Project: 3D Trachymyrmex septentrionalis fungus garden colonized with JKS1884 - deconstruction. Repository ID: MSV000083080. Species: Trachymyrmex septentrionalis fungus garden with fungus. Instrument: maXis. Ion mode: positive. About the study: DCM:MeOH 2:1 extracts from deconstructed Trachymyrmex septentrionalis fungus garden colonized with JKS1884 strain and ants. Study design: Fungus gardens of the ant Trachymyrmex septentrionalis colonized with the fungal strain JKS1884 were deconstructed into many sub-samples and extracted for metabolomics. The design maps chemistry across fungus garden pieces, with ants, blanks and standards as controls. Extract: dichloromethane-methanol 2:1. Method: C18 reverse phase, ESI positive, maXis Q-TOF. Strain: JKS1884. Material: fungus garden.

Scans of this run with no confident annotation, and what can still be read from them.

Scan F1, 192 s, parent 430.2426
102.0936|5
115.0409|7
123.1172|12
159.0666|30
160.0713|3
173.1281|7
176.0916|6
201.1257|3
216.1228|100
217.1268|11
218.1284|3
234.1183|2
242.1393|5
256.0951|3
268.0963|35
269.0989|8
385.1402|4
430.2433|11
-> Tentatively COC(=O)CCC(=O)OCCN1C(C)(C)CC(OC(=O)CCC(=O)OC)CC1(C)C (C21H35NO8, [M+H]+). Estimated probability 0.66.
Ranked candidates for C21H35NO8 [M+H]+: 0.66 COC(=O)CCC(=O)OCCN1C(C)(C)CC(OC(=O)CCC(=O)OC)CC1(C)C; 0.34 not listed
Fragment ions: 123.1172 C9H15+; 176.0916 C7H14NO4+; 216.1228 C10H18NO4+; 242.1393 C12H20NO4+; 430.2433 precursor

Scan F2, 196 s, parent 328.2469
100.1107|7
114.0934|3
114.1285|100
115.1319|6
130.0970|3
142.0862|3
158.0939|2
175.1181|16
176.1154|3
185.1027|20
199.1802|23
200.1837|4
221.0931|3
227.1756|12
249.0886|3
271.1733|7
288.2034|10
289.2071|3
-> Best ion formula, uncertain: C18H34NO4+. This scan alone may not settle the call. Estimated probability 0.80.
Fragment ions: 114.1285 C7H16N+

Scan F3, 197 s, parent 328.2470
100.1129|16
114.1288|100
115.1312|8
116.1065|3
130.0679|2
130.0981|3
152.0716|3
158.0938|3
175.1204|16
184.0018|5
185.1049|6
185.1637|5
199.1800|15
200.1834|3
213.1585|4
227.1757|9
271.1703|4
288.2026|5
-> Best ion formula, uncertain: C18H34NO4+. This scan alone may not settle the call.

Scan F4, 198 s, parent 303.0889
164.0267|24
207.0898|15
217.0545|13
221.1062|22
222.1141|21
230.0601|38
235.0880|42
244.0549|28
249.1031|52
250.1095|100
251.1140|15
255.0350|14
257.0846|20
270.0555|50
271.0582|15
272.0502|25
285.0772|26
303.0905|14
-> Neutral losses: CH2O2 to 257.0846. Tentative formulas, best first: C16H16ClN2O2+, score 0.94. Top candidate: [M+H]+ of C16H15ClN2O2. If C16H16ClN2O2+: fragment formulas: 257.0846 C15H14ClN2+, 249.1031 C16H13N2O+, 235.0880 C14H16ClO+, 221.1062 C15H13N2+, 164.0267 C9H7ClN+.

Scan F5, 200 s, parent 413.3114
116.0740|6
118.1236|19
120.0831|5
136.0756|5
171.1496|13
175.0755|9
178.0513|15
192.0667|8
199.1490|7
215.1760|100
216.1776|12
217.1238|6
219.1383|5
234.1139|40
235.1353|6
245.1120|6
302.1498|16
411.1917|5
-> Best ion formula, uncertain: C21H41N4O4+. Estimated probability 0.57.
Ranked candidates for C21H40N4O4 [M+H]+: 0.14 CC(C)CC(CO)NC(=O)C1CCCN1C(=O)C(C)(C)NC(=O)C(N)CC(C)C; 0.86 not listed
Fragment ions: 118.1236 C6H16NO+; 136.0756 C8H10NO+; 171.1496 C9H19N2O+; 175.0755 C11H11O2+; 199.1490 C15H19+; 215.1760 C11H23N2O2+; 219.1383 C14H19O2+

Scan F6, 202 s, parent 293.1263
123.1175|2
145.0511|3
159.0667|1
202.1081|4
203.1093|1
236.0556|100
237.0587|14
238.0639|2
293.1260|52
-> Likely Quinolactacin A, CCC(C)C1N=C(O)c2c1n(C)c1ccccc1c2=O (C16H18N2O2, [M+Na]+). Estimated probability 0.74.
Ranked candidates for C16H18N2O2 [M+Na]+: 0.74 Quinolactacin A, CCC(C)C1N=C(O)c2c1n(C)c1ccccc1c2=O; 0.04 Quinolactacin E, CC(C)CC1NC(=O)c2c1n(C)c1ccccc1c2=O; 0.22 not listed
Fragment ions: 236.0556 C12H9N2NaO2+•; 293.1260 precursor

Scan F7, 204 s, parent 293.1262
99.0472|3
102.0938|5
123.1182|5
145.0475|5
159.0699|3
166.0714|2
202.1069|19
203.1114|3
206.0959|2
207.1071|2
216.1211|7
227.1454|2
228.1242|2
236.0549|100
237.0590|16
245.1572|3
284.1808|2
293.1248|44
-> Likely Quinolactacin A, CCC(C)C1N=C(O)c2c1n(C)c1ccccc1c2=O (C16H18N2O2, [M+Na]+). This scan alone may not settle the call. Estimated probability 0.76.
Ranked candidates for C16H18N2O2 [M+Na]+: 0.76 Quinolactacin A, CCC(C)C1N=C(O)c2c1n(C)c1ccccc1c2=O; 0.24 not listed
Fragment ions: 202.1069 C10H15N2NaO+•; 236.0549 C12H9N2NaO2+•; 293.1248 precursor

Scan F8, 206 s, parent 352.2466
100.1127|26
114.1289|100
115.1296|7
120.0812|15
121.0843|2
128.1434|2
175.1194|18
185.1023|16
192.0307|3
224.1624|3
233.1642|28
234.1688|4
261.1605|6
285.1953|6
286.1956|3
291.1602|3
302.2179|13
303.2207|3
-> Best ion formula, uncertain: C20H34NO4+. This scan alone may not settle the call.

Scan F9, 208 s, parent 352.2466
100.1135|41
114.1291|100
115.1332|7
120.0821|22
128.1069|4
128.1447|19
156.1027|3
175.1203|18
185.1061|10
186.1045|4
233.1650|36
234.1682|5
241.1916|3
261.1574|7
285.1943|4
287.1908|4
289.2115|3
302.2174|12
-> Best ion formula, uncertain: C20H34NO4+. This scan alone may not settle the call.

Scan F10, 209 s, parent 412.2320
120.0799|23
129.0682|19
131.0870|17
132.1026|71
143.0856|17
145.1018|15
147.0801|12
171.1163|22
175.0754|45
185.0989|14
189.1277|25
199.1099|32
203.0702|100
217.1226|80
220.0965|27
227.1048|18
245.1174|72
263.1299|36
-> The ion is C21H34NO7+. This scan alone may not settle the call. Estimated probability 0.91.
Fragment ions: 143.0856 C11H11+; 145.1018 C11H13+; 147.0801 C10H11O+; 171.1163 C13H15+; 175.0754 C11H11O2+; 189.1277 C13H17O+; 203.0702 C12H11O3+; 217.1226 C14H17O2+; 220.0965 C12H14NO3+; 263.1299 C18H17NO+•

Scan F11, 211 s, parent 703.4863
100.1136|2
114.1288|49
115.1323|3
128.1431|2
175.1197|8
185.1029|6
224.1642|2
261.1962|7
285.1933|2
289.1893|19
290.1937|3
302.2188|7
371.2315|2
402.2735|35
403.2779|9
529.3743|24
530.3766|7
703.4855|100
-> Best ion formula, uncertain: C36H63N8O6+. Estimated probability 0.67.
Ranked candidates for C36H62N8O6 [M+H]+: 0.17 CCC(C)C(C(=O)NC(CCCN=C(N)N)C(=O)O)N(C)C(=O)C(CC(C)C)NC(=O)C(Cc1ccccc1)NC(=O)C(CC(C)C)N(C)C; 0.83 not listed
Fragment ions: 128.1431 C8H18N+; 175.1197 C6H15N4O2+; 185.1029 C7H13N4O2+; 224.1642 C13H22NO2+; 261.1962 C16H25N2O+; 289.1893 C13H21N8+; 302.2188 C13H28N5O3+; 529.3743 C30H49N4O4+; 703.4855 precursor

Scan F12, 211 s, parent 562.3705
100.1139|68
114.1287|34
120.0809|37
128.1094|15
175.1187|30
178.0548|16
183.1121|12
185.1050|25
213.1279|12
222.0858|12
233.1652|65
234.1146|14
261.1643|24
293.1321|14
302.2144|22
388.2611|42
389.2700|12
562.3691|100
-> By mass alone: 120.0809 C8H10N+.

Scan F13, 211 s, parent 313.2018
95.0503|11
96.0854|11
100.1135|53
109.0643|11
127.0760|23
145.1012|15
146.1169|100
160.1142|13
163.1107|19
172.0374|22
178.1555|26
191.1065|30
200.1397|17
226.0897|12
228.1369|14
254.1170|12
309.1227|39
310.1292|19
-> By mass alone: 127.0760 C7H11O2+.

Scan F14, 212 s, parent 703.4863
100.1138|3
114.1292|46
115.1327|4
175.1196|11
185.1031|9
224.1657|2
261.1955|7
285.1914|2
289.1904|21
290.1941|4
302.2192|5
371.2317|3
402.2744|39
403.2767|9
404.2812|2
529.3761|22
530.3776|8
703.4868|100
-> Best ion formula, uncertain: C36H63N8O6+. Estimated probability 0.67.
Ranked candidates for C36H62N8O6 [M+H]+: 0.17 CCC(C)C(C(=O)NC(CCCN=C(N)N)C(=O)O)N(C)C(=O)C(CC(C)C)NC(=O)C(Cc1ccccc1)NC(=O)C(CC(C)C)N(C)C; 0.83 not listed
Fragment ions: 175.1196 C6H15N4O2+; 185.1031 C7H13N4O2+; 224.1657 C13H22NO2+; 261.1955 C16H25N2O+; 285.1914 C13H25N4O3+; 289.1904 C17H25N2O2+; 302.2192 C13H28N5O3+; 402.2744 C23H36N3O3+; 703.4868 precursor

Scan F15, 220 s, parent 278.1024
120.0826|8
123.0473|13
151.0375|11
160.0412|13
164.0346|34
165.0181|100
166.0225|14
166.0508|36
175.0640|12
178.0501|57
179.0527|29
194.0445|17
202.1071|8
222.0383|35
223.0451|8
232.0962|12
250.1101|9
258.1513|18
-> Best ion formula, uncertain: C14H16NO5+. This scan alone may not settle the call. Estimated probability 0.84.
Fragment ions: 164.0346 C8H6NO3+; 165.0181 C8H5O4+; 166.0508 C8H8NO3+; 178.0501 C9H8NO3+; 194.0445 C9H8NO4+; 232.0962 C13H14NO3+

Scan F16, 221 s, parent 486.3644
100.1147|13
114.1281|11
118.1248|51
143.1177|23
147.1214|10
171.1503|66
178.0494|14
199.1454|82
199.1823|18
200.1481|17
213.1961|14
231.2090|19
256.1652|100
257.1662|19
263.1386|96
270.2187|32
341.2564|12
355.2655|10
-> By mass alone: 114.1281 C7H16N+.

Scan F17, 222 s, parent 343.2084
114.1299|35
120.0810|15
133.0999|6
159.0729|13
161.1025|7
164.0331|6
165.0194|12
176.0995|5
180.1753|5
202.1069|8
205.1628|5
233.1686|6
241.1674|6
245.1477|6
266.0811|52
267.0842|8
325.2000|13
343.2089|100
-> By mass alone: 120.0810 C8H10N+.

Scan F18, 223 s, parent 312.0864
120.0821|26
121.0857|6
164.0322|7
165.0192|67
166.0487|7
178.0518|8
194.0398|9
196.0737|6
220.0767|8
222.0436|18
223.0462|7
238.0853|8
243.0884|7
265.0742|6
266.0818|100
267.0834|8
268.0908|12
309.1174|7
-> Best ion formula, uncertain: C17H14NO5+. This scan alone may not settle the call. Estimated probability 0.72.
Fragment ions: 165.0192 C8H5O4+; 220.0767 C15H10NO+; 238.0853 C15H12NO2+; 266.0818 C16H12NO3+

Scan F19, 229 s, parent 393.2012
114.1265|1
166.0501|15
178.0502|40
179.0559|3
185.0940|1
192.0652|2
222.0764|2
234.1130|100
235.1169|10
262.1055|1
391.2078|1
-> Best ion formula, uncertain: C20H29N2O6+. Estimated probability 0.66.
Fragment ions: 166.0501 C8H8NO3+; 178.0502 C9H8NO3+; 234.1130 C13H16NO3+

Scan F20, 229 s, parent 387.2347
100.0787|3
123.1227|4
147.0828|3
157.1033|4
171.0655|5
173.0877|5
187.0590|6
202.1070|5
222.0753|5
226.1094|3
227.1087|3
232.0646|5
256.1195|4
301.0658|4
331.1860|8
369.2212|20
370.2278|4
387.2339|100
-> The ion is C18H36NaO7+. This scan alone may not settle the call.

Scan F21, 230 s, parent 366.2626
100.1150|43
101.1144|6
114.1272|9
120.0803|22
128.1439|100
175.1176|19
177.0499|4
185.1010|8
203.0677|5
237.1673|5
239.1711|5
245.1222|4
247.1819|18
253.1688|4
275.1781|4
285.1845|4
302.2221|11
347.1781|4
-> Best ion formula, uncertain: C21H36NO4+. This scan alone may not settle the call. Estimated probability 0.70.
Fragment ions: 114.1272 C7H16N+; 120.0803 C8H10N+; 128.1439 C8H18N+; 285.1845 C19H25O2+

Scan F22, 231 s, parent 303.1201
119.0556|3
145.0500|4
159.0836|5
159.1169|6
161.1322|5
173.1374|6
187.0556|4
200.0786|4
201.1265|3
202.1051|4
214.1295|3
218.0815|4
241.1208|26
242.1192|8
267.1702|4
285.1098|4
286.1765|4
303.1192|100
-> The ion is C15H20NaO5+.

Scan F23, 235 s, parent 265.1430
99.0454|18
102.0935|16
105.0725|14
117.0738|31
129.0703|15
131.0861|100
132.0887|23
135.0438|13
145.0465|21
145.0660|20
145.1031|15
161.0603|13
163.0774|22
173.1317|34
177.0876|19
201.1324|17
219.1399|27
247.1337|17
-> Ion C15H21O4+, likely [M+H]+ of C15H20O4; structure open.

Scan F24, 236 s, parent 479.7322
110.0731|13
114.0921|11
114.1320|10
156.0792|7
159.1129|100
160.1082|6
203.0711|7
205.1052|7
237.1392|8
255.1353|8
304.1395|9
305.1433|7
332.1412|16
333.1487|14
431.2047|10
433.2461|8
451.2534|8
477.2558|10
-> By mass alone: 159.1129 C7H15N2O2+, 114.0921 C6H12NO+.

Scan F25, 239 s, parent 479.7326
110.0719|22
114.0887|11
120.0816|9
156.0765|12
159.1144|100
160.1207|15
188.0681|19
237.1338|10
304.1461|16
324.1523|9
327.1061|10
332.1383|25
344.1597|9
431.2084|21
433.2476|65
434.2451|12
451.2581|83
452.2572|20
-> By mass alone: 156.0765 C6H10N3O2+, 120.0816 C8H10N+.
